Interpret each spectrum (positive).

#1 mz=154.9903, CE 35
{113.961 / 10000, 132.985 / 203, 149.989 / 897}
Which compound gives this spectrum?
Reads as inorganic or metal-containing ion. Estimated probability 0.65.

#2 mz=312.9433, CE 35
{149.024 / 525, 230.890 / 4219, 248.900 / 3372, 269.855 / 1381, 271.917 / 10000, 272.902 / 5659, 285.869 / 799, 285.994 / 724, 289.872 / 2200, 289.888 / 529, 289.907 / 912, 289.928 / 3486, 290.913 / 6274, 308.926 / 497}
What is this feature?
Reads as inorganic or metal-containing ion. Estimated probability 0.80.

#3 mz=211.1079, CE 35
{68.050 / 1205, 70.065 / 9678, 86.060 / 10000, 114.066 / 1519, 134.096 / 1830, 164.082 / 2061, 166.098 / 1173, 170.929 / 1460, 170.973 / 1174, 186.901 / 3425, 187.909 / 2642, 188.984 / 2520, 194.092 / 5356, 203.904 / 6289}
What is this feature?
Best ion formula, uncertain: C10H15N2O3+.

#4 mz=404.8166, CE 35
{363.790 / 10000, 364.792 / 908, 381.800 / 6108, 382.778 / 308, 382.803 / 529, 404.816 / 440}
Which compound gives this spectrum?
Reads as inorganic or metal-containing ion. Estimated probability 0.80.

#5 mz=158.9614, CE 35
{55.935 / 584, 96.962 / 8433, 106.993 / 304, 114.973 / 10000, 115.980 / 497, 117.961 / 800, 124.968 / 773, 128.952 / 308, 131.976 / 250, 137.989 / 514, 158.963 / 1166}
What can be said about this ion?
Reads as inorganic or metal-containing ion. Estimated probability 0.80.

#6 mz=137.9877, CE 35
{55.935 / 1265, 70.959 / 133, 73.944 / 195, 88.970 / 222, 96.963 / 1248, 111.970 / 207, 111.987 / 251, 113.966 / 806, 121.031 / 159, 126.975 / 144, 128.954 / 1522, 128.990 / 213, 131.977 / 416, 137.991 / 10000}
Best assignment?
Reads as inorganic or metal-containing ion. Estimated probability 0.65.

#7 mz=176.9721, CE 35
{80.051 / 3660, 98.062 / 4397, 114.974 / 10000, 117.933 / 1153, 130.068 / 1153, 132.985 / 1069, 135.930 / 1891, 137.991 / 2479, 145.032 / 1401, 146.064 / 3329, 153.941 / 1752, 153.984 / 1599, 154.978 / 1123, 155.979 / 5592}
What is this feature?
Reads as inorganic or metal-containing ion. A better scan would help confirm this. Estimated probability 0.78.

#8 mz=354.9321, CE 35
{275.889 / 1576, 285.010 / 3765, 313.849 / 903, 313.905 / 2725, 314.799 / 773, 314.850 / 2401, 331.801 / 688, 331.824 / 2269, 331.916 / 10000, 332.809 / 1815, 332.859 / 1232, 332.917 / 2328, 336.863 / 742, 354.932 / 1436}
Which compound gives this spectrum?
Reads as inorganic or metal-containing ion. Estimated probability 0.65.

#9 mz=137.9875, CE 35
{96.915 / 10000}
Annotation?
Reads as inorganic or metal-containing ion. A better scan would help confirm this. Estimated probability 0.78.

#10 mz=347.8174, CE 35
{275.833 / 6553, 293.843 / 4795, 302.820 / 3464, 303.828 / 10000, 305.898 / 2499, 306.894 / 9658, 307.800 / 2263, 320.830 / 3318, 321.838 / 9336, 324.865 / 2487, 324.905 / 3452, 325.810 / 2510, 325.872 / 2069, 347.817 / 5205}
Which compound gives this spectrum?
Reads as inorganic or metal-containing ion. Estimated probability 0.65.

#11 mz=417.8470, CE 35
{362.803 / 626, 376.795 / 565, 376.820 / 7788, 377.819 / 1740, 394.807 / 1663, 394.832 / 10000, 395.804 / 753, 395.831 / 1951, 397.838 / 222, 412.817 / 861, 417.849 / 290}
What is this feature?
Reads as inorganic or metal-containing ion. Estimated probability 0.80.

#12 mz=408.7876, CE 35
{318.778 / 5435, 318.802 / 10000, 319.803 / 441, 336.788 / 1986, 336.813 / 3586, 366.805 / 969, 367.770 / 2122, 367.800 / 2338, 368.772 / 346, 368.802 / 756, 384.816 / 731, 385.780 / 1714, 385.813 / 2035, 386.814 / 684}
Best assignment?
Reads as inorganic or metal-containing ion. Estimated probability 0.65.

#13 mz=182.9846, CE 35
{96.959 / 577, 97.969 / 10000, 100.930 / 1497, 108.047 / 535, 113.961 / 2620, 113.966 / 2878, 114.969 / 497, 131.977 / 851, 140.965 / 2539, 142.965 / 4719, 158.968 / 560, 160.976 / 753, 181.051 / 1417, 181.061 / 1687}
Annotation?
Reads as inorganic or metal-containing ion. Estimated probability 0.65.

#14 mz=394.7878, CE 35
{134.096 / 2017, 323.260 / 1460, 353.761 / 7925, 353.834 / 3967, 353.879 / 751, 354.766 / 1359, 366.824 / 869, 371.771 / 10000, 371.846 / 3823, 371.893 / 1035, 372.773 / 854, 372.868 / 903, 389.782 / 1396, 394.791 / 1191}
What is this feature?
Reads as inorganic or metal-containing ion. Estimated probability 0.80.

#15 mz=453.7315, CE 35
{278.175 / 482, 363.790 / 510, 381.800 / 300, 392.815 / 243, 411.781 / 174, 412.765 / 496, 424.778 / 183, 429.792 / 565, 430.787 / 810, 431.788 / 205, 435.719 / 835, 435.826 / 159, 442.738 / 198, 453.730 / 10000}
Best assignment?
Reads as inorganic or metal-containing ion. Estimated probability 0.65.

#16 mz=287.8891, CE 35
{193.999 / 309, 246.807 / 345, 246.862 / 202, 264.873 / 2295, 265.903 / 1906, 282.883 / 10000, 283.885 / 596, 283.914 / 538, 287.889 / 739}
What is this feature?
Reads as inorganic or metal-containing ion. Estimated probability 0.80.

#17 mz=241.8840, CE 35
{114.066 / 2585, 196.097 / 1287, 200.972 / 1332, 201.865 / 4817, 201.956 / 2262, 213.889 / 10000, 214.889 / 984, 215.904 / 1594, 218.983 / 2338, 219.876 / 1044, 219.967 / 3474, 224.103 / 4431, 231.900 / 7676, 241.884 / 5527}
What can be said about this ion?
Reads as inorganic or metal-containing ion. Estimated probability 0.80.

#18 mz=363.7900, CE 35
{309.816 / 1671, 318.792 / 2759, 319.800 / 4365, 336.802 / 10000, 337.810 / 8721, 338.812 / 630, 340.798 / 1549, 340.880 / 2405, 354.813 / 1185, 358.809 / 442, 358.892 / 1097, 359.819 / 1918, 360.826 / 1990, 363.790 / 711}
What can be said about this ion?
Reads as inorganic or metal-containing ion. Estimated probability 0.80.

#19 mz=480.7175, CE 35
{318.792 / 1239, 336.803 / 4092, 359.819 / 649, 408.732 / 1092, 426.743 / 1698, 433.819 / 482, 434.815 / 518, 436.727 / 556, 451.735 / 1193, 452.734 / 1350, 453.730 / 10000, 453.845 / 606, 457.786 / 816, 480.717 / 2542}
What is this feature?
Reads as inorganic or metal-containing ion. Estimated probability 0.80.

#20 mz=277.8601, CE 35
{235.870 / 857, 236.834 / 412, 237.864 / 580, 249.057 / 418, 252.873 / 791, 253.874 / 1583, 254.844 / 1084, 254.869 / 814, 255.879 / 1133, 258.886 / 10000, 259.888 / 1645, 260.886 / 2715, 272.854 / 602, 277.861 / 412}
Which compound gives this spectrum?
Reads as inorganic or metal-containing ion. Estimated probability 0.65.

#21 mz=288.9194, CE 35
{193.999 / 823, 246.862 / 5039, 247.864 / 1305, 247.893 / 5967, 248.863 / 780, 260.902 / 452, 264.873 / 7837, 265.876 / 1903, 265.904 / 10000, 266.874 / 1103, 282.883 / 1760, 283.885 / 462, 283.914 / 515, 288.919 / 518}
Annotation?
Reads as inorganic or metal-containing ion. Estimated probability 0.65.

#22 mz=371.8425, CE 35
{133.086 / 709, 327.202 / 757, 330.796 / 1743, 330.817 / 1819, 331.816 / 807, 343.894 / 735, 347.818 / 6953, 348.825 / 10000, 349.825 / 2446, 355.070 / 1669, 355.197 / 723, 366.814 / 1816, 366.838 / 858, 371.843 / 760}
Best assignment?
Reads as inorganic or metal-containing ion. Estimated probability 0.65.

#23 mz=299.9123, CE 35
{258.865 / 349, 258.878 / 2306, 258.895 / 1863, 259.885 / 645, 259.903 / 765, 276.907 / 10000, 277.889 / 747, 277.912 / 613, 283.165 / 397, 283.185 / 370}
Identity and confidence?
Reads as inorganic or metal-containing ion. Estimated probability 0.65.

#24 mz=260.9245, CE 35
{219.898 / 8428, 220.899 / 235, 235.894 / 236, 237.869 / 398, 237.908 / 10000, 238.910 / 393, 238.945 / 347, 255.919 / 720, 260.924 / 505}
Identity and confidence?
Reads as inorganic or metal-containing ion. Estimated probability 0.80.

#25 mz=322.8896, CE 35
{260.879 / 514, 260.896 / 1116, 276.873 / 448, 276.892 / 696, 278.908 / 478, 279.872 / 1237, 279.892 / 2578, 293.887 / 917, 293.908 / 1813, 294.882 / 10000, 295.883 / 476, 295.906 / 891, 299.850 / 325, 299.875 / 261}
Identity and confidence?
Reads as inorganic or metal-containing ion. Estimated probability 0.65.

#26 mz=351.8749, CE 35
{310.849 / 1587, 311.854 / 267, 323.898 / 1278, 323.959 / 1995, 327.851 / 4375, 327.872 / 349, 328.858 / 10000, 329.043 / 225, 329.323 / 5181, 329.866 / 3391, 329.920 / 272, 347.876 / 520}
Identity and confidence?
Reads as inorganic or metal-containing ion. Estimated probability 0.65.

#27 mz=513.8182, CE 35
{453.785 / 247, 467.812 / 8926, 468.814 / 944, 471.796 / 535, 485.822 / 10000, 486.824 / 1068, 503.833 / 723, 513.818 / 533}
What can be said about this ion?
Reads as inorganic or metal-containing ion. Estimated probability 0.65.

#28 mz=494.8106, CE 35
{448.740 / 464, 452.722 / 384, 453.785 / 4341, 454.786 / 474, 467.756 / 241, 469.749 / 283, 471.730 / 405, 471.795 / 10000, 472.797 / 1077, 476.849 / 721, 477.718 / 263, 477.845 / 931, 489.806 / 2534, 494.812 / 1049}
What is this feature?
Reads as inorganic or metal-containing ion. Estimated probability 0.80.

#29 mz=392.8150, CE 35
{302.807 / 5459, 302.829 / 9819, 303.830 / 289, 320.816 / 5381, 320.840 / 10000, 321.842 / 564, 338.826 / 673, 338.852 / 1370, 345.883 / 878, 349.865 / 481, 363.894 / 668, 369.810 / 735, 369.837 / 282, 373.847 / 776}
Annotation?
Reads as inorganic or metal-containing ion. Estimated probability 0.65.
